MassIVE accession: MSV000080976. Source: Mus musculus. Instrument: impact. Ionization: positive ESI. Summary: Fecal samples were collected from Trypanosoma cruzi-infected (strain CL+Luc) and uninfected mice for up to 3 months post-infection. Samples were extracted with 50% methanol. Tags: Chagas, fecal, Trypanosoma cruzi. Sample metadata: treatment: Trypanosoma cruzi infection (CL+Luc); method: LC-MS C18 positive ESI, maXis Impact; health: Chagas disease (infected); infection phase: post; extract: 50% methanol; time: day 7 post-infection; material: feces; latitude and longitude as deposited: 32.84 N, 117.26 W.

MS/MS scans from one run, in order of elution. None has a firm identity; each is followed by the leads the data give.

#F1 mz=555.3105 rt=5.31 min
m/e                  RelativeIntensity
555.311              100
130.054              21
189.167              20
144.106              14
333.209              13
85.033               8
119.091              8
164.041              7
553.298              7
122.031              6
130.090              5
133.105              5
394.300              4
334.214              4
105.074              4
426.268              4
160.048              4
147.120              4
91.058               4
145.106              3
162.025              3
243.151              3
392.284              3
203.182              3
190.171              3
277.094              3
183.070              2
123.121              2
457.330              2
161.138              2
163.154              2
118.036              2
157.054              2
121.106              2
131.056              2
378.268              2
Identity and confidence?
Losses from the precursor: H3PO4 to 457.330, C5H7NO3 to 426.268.

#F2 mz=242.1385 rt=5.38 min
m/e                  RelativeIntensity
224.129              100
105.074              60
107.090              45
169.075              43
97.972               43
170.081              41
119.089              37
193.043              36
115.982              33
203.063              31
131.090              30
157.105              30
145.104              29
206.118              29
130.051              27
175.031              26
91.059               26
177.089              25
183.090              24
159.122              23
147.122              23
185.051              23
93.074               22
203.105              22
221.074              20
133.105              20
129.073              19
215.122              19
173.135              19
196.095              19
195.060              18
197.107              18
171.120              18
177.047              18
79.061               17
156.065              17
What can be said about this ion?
Tentative composition C12H20NO4+. This scan alone may not settle the call. Some main peaks are unassigned, so the spectrum may be mixed.

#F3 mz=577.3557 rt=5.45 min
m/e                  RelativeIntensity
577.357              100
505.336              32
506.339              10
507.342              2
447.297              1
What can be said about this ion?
Likely formula C27H54O11 ([M+Na]+, ion C27H54NaO11+). Another ion of the same compound would help confirm this. (p = 0.78)

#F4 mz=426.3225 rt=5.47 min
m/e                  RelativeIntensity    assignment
355.266              100                  C24H35O2+
356.269              31
159.120              14
373.274              14                   C24H37O3+
411.222              13
85.033               12
213.169              10
147.119              9
261.186              7
107.089              7
161.138              7
211.152              7
133.105              7
245.156              7
247.172              7
199.152              6
255.215              6
227.182              6                    C17H23+
135.120              6
145.106              6
119.089              5
259.171              5
374.281              5
337.254              5                    C24H33O+
287.223              5                    C16H31O4+
207.142              5
325.242              5
357.274              5
149.137              5
121.107              4
273.188              4
254.208              4
93.075               4
109.105              4
225.168              4
171.123              4
What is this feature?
Likely cholic acid, CC(CCC(=O)O)C1CCC2C3C(O)CC4CC(O)CCC4(C)C3CC(O)C12C or a close isomer (C24H40O5, [M+NH4]+). Likely class: Steroids and steroid derivatives. (p = 0.77).
Chance of each structure for C24H40O5 [M+NH4]+: Muricholic acid, CC(CCC(=O)O)C1CCC2C3C(O)C(O)C4CC(O)CCC4(C)C3CCC12C (28%); cholic acid, CC(CCC(=O)O)C1CCC2C3C(O)CC4CC(O)CCC4(C)C3CC(O)C12C (12%); CC(CCC(=O)O)C1CC(O)C2C3CCC4CC(O)CCC4(C)C3C(O)CC12C (5%); CC(CCC(=O)O)C1C(O)CC2C3C(O)CC4CCCCC4(C)C3CC(O)C21C (4%); avicholic acid, CC(CCC(=O)O)C1C(O)CC2C3C(O)CC4CC(O)CCC4(C)C3CCC21C (4%); not listed (47%)

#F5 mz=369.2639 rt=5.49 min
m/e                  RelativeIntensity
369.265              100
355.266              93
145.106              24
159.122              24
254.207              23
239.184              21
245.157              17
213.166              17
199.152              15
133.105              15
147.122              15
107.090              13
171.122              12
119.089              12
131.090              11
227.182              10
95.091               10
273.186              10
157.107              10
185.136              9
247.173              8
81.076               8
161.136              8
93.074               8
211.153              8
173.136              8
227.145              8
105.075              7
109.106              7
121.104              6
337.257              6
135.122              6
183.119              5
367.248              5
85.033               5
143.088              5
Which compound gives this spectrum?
Tentative composition C21H37O5+. Another ion of the same compound would help confirm this. Some main peaks are unassigned, so the spectrum may be mixed.

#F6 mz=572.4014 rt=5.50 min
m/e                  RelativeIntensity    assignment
505.336              100                  C26H49O9+
131.074              35
103.080              6
471.279              4
189.117              3
117.095              3
506.343              3
489.290              2
142.942              2
355.267              2
465.253              1
455.314              1
447.241              1
132.078              1
447.289              1
472.281              1
569.247              1
What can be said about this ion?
The ion is C27H58NO11+. Likely class: Organooxygen compounds. This scan alone may not settle the call. (p = 0.92)

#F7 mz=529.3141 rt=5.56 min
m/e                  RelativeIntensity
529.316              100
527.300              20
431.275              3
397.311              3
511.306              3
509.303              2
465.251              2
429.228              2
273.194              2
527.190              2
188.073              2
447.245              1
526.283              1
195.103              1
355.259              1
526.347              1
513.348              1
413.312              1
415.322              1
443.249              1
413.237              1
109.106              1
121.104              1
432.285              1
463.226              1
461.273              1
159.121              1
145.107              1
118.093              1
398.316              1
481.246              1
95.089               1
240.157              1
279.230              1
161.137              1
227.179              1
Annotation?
Tentative composition C29H46NaO7+. This scan alone may not settle the call.

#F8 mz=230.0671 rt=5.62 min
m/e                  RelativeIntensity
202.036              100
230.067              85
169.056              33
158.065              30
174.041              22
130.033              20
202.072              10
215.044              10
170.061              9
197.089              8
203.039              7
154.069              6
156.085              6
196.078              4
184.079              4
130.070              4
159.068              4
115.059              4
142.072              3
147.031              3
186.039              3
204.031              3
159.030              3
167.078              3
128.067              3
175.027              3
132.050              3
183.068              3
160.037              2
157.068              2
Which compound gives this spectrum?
Tentative formulas, best first: C10H16NOS2+ (80% of fragment height). Losses from the precursor: C2H4 to 202.036.

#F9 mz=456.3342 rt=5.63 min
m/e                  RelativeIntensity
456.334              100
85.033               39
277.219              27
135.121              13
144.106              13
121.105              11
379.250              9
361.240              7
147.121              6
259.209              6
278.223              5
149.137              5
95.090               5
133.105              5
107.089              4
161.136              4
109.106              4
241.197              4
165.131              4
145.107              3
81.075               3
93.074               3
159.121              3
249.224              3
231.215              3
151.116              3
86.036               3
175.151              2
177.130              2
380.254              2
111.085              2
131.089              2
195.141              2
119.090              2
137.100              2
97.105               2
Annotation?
Tentative composition C25H46NO6+.

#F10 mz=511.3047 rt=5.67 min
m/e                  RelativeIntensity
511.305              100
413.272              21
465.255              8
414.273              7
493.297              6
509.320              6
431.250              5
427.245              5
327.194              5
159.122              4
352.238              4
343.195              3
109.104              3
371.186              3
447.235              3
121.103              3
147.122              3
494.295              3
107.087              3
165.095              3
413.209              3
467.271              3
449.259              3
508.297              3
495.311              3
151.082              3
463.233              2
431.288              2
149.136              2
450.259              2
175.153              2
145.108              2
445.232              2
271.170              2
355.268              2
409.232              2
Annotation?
Tentative composition C29H44NaO6+.

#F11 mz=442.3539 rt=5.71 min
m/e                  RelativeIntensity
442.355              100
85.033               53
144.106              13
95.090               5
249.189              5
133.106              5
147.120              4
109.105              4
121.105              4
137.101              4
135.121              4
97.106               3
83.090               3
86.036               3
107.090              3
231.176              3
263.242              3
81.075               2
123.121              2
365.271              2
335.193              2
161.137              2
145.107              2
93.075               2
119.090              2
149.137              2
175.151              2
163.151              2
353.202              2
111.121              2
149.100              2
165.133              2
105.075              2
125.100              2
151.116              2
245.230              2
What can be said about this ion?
Tentative composition C25H48NO5+.

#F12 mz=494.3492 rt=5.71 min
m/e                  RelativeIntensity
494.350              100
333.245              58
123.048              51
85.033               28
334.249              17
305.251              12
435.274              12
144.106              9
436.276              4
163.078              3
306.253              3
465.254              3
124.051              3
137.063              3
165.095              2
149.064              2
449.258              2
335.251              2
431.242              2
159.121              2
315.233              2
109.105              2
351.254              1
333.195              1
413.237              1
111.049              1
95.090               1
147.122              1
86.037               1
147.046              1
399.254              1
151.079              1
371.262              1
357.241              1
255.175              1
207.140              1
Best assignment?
Tentative composition C28H48NO6+. This scan alone may not settle the call.

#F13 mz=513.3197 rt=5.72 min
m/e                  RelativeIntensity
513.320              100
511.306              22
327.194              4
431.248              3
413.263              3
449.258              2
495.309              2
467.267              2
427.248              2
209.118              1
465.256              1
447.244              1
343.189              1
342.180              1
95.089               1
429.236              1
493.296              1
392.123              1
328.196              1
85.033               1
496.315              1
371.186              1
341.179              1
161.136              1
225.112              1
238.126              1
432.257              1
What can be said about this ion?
Tentative composition C29H46NaO6+. This scan alone may not settle the call.

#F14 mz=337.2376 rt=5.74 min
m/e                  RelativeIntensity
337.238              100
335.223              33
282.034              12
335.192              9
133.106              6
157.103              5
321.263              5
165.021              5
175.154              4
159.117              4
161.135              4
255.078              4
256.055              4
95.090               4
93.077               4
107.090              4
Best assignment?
Tentative composition C20H33O4+. This scan alone may not settle the call.

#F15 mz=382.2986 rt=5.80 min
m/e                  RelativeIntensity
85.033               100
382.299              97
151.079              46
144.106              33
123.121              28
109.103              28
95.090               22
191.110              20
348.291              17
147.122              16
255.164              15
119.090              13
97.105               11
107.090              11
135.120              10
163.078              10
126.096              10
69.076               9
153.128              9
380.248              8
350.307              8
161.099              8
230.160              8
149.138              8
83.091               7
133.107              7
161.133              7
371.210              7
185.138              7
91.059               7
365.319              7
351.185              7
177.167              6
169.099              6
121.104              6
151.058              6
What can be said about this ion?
Tentative composition C22H40NO4+. This scan alone may not settle the call. Some main peaks are unassigned, so the spectrum may be mixed.

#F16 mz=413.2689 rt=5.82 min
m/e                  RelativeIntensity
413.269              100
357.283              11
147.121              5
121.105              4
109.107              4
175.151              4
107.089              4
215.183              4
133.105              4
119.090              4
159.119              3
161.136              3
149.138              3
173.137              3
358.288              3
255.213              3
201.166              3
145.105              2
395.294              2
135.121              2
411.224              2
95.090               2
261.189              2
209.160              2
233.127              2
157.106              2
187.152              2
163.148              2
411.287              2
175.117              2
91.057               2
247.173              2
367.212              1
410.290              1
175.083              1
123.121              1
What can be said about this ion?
The ion is C24H38NaO4+. This scan alone may not settle the call.
